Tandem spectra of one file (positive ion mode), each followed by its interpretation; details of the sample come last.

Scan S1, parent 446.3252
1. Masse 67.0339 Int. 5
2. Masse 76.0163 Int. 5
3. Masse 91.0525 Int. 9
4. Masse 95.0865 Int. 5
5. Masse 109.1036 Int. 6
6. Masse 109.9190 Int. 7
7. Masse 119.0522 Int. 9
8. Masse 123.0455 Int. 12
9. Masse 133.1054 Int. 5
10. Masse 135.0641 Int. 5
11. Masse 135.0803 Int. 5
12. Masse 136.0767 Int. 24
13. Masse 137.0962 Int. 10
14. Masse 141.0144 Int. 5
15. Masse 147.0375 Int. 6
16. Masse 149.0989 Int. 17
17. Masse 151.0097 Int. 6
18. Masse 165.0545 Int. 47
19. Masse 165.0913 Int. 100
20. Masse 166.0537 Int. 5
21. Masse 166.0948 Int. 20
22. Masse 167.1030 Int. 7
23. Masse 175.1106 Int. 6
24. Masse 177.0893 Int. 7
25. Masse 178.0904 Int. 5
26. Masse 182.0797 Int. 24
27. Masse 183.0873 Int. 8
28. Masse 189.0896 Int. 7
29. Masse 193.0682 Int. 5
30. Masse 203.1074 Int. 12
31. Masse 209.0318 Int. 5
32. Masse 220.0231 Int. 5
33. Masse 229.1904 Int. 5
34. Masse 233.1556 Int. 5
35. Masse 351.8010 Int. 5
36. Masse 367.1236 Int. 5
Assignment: Ion formula probably C27H44NO4+. Class: Carboxylic acids and derivatives. Retention time: 681 s.
Peaks: m/z 233.1556 C15H21O2+ | m/z 203.1074 C13H15O2+ | m/z 189.0896 C12H13O2+ | m/z 182.0797 C9H12NO3+ | m/z 177.0893 C11H13O2+ | m/z 175.1106 C12H15O+ | m/z 165.0913 C10H13O2+ | m/z 165.0545 C9H9O3+ | m/z 137.0962 C9H13O+ | m/z 136.0767 C8H10NO+ | m/z 135.0803 C9H11O+ | m/z 135.0641 C5H11O4+ | m/z 123.0455 C7H7O2+ | m/z 95.0865 C7H11+ | m/z 91.0525 C7H7+

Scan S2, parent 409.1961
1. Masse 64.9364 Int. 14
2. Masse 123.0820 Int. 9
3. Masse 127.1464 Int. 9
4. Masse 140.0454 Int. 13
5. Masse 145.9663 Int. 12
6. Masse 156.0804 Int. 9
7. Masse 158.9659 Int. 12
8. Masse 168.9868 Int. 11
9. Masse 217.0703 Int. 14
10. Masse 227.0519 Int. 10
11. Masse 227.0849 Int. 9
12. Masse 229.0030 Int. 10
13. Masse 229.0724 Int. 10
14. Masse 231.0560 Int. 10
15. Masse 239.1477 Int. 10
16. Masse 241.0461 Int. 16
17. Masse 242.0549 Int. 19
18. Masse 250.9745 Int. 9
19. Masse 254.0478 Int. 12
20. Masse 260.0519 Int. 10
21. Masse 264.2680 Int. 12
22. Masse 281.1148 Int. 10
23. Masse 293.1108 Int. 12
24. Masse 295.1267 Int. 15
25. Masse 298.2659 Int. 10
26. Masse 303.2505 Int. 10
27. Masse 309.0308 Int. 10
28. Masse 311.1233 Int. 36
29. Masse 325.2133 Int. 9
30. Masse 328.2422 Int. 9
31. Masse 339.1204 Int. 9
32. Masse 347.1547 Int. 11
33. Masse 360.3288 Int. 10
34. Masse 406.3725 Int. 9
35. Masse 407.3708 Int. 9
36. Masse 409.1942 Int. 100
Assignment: Low-mass fragments fit 127.1464 C9H19+, 123.0820 C8H11O+. Retention time: 842 s.

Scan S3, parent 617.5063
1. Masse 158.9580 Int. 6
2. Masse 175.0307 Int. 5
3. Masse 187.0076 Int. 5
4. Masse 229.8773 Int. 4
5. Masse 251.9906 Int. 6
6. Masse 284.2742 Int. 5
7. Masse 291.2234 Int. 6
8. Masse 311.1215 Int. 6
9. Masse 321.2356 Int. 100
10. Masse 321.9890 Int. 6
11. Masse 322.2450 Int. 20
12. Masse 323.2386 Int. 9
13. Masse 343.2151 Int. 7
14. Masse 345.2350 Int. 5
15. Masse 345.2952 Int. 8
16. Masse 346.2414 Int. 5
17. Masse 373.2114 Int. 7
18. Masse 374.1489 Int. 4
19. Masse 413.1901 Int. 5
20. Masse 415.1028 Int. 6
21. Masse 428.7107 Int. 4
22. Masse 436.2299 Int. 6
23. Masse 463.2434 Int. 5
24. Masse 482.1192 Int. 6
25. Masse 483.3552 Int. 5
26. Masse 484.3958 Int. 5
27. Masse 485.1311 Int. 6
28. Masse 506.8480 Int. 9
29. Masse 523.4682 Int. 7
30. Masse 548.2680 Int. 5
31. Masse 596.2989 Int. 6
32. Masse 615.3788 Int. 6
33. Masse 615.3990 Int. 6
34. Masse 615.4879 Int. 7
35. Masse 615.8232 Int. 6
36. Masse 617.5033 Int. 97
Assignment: C37H70NaO5+; most likely C37H70O5 as [M+Na]+. No structure assigned. A better scan would help confirm this. Retention time: 946 s.
Peaks: m/z 617.5033 C37H70NaO5+ (precursor) | m/z 345.2952 C20H41O4+ | m/z 321.2356 C18H34NaO3+

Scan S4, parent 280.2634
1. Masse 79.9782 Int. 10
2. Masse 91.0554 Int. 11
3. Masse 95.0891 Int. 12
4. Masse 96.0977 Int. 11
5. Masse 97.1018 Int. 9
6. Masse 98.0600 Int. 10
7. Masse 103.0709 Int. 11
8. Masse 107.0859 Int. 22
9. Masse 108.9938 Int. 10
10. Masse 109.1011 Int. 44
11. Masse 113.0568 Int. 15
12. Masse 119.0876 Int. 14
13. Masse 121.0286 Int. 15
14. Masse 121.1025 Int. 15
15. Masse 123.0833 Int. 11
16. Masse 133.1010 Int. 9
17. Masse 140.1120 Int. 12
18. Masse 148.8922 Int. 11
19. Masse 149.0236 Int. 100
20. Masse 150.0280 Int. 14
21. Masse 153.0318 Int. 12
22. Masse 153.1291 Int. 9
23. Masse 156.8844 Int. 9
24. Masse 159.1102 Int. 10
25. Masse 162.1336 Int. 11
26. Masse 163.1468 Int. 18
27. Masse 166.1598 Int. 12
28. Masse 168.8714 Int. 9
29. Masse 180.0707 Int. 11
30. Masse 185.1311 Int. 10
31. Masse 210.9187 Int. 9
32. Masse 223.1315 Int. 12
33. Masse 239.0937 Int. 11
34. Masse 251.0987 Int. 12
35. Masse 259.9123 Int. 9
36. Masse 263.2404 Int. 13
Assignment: Ion formula probably C18H34NO+. Much of the strong signal is not assigned to this ion. Retention time: 655 s.

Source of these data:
Species: Homo sapiens
Instrument: maXis
Study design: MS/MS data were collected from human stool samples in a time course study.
Method: maXis instrument, MS/MS
Material: stool
Study: Human Stool Study from Human Stool
MassIVE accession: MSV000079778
